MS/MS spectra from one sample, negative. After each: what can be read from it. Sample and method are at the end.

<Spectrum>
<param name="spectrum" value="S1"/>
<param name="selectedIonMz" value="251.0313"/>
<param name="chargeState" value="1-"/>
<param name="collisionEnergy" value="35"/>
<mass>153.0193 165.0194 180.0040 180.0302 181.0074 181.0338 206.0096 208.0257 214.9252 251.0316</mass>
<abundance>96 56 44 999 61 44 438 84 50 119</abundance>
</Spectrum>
Losses from the precursor: CH3NO to 206.0096. Candidate ion formulas, none certain: C10H7N2O6- 0.81. If C10H7N2O6-: fragment formulas: 208.0257 C9H6NO5-, 180.0302 C8H6NO4-, 165.0194 C8H5O4-, 153.0193 C7H5O4-. Observed at 9.3 min.

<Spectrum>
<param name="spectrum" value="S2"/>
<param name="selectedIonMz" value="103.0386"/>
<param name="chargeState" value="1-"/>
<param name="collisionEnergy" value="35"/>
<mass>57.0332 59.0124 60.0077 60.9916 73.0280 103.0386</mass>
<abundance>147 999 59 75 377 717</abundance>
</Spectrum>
Losses from the precursor: CH2O to 73.0280, CH2O2 to 57.0332. Observed at 9.3 min.

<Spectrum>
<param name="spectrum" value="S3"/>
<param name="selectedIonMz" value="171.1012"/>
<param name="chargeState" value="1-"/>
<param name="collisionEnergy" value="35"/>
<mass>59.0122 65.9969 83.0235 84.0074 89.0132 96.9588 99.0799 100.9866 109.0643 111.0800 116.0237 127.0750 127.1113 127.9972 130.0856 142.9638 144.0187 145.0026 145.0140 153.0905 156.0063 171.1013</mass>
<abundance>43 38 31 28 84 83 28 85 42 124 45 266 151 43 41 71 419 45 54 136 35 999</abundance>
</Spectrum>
Losses from the precursor: H2O to 153.0905, CO2 to 127.1113. The spectrum may be mixed. Observed at 9.7 min.

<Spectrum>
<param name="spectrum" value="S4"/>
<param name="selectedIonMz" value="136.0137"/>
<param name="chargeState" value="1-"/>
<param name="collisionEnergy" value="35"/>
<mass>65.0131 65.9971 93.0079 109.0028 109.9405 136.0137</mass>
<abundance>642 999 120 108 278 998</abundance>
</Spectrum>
Losses from the precursor: HCN to 109.0028, HNCO to 93.0079. Observed at 9.8 min.

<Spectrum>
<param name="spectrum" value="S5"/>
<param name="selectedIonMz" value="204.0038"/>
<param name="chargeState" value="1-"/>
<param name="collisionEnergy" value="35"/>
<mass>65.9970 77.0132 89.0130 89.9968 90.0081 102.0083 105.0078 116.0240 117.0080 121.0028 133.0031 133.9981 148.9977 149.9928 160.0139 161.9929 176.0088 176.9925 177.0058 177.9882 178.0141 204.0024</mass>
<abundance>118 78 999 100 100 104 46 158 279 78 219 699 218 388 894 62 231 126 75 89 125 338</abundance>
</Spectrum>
Losses from the precursor: HCN to 176.9925, CO to 176.0088, CO2 to 160.0139. Observed at 10.2 min.

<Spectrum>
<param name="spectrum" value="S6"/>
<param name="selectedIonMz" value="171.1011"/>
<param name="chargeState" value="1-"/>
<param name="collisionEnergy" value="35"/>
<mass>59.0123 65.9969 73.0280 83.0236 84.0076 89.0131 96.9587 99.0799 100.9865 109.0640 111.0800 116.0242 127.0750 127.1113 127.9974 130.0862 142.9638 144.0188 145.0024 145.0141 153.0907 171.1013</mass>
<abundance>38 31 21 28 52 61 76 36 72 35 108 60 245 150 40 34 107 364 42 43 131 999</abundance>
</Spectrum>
Losses from the precursor: H2O to 153.0907, CO2 to 127.1113. The spectrum may be mixed. Observed at 10.3 min.

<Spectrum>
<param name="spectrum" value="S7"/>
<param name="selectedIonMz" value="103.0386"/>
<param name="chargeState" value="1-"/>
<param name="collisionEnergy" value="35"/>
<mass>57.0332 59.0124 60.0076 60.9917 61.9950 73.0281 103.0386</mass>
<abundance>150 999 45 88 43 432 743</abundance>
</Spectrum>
Losses from the precursor: CH2O to 73.0281, CH2O2 to 57.0332. Observed at 10.8 min.

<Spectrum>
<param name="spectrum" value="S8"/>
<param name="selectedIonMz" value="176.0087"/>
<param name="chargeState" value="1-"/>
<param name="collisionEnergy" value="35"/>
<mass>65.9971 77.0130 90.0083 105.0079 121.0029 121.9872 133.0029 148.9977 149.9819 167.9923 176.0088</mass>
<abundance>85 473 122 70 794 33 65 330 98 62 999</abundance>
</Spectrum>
Losses from the precursor: HCN to 148.9977, C3H2O3 to 90.0083. Observed at 11.1 min.

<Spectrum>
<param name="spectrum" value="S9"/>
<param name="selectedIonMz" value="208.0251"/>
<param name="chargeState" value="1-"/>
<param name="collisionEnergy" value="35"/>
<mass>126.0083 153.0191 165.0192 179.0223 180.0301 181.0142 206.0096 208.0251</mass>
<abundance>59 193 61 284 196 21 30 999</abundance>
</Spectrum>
Losses from the precursor: CO to 180.0301, HNCO to 165.0192. Observed at 12.7 min.

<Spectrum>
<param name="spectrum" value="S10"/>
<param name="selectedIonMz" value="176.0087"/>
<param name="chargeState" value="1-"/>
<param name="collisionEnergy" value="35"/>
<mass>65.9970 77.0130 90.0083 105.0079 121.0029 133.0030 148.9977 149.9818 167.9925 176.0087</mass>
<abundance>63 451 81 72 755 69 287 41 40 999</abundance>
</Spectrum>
Losses from the precursor: HCN to 148.9977, C3H2O3 to 90.0083. Observed at 13.0 min.

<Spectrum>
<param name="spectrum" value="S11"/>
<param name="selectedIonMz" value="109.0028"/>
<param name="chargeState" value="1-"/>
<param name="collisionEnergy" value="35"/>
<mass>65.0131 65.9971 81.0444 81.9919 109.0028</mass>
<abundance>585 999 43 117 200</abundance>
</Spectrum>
Losses from the precursor: HCN to 81.9919, HNCO to 65.9971, CO2 to 65.0131. Observed at 13.3 min.

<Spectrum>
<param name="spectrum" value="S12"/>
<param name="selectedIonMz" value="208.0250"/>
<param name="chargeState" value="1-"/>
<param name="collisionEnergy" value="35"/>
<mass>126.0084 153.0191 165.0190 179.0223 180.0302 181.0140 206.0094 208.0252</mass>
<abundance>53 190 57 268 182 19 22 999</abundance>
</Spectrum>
Losses from the precursor: CO to 180.0302, HNCO to 165.0190. Observed at 13.4 min.

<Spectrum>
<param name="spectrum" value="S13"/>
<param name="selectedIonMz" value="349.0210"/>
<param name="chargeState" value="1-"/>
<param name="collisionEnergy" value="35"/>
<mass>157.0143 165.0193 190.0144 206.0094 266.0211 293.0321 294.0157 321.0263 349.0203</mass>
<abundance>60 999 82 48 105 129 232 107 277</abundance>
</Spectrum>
Losses from the precursor: CO to 321.0263. Candidate ion formulas, none certain: C9H10N4O9P- 0.10. Observed at 13.4 min.

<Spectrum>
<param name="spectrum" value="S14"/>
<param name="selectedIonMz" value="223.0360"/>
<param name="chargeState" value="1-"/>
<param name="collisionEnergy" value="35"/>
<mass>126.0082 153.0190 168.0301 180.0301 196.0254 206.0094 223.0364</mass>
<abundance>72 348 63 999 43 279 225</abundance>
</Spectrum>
Losses from the precursor: NH3 to 206.0094, HNCO to 180.0301. Observed at 13.6 min.

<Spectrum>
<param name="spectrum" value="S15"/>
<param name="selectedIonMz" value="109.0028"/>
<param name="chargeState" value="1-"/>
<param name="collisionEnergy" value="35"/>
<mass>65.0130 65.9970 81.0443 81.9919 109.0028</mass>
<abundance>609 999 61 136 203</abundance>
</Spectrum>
Losses from the precursor: HCN to 81.9919, HNCO to 65.9970, CO2 to 65.0130. Observed at 13.7 min.

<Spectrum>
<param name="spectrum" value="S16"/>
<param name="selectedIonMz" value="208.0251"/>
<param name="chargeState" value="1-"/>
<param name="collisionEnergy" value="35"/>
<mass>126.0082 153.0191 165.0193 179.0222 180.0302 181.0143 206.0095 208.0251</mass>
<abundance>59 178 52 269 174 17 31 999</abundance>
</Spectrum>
Losses from the precursor: CO to 180.0302, HNCO to 165.0193. Observed at 13.8 min.

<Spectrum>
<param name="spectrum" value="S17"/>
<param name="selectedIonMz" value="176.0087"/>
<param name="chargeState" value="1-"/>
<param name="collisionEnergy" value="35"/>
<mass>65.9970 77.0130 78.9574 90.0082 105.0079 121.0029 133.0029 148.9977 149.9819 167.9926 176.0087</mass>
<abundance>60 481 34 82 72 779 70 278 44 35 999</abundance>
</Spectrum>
Losses from the precursor: HCN to 148.9977, C3H2O3 to 90.0082. Observed at 14.1 min.

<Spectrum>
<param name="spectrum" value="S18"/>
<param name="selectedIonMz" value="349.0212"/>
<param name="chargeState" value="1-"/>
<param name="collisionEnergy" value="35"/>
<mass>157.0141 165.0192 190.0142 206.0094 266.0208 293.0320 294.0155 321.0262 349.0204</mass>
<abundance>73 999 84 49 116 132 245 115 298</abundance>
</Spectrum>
Losses from the precursor: CO to 321.0262. Candidate ion formulas, none certain: C9H10N4O9P- 0.11. Observed at 14.2 min.

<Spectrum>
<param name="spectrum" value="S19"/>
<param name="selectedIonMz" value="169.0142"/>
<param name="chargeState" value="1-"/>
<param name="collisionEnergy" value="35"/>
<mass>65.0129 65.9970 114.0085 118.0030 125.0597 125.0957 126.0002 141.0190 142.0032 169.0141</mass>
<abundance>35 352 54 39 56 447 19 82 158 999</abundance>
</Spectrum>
Probably not a sample metabolite as such: magnesium adduct ion, MgC7H3N3O-. Confidence 0.65. Observed at 14.3 min.

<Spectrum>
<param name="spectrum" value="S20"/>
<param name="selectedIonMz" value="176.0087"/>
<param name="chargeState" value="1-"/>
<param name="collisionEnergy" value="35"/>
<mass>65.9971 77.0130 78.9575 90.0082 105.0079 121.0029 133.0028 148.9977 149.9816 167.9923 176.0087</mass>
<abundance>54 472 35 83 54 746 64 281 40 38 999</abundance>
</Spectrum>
Losses from the precursor: HCN to 148.9977, C3H2O3 to 90.0082. Observed at 14.5 min.

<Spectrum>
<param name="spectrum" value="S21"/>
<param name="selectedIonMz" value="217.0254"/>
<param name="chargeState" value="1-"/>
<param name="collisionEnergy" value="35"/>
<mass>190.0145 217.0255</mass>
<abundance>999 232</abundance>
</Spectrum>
Losses from the precursor: HCN to 190.0145. Candidate ion formulas, none certain: C11H6FN2S- 0.58. If right, neutral C11H7FN2S, [M-H]-. Observed at 15.2 min.

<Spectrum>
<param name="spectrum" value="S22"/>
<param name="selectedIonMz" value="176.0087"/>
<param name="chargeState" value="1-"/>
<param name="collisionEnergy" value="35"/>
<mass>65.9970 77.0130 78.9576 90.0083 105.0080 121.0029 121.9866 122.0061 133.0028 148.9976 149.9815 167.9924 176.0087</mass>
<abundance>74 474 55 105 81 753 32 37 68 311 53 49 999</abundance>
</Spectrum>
Losses from the precursor: HCN to 148.9976, C3H2O3 to 90.0083. Observed at 15.3 min.

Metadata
Sample metadata: blank injection
Repository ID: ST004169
